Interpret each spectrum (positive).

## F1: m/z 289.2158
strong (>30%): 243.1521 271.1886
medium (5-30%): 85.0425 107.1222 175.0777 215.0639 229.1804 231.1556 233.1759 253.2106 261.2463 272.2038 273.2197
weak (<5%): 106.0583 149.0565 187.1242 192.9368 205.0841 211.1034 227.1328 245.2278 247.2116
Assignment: Ion formula C19H29O2+; adduct and structure open. A better scan would help confirm this. Much of the strong signal is not assigned to this ion. RT 13.3 min.

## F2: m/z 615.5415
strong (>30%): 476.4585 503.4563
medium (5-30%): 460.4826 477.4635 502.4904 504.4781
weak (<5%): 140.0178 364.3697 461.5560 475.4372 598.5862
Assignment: Formula candidates: C34H71N4O5+, score 0.08. RT 19.3 min.

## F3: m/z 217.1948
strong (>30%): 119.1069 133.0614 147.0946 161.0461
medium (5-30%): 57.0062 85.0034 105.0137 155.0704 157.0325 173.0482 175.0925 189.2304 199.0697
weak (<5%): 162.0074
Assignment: Ion formula C16H25+; adduct and structure open. A better scan would help confirm this. Much of the strong signal is not assigned to this ion. RT 21.7 min.

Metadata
Organism or sample type: Homo sapiens
Acquired on: LTQ Orbitrap Velos
Preparation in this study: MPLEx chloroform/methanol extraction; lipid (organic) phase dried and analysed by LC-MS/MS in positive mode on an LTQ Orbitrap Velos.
Material: Calu-3 2B4 cells
Time: 12 hours
Treatment: icMERS-CoV infection
Method: lipidomics, positive mode
Project: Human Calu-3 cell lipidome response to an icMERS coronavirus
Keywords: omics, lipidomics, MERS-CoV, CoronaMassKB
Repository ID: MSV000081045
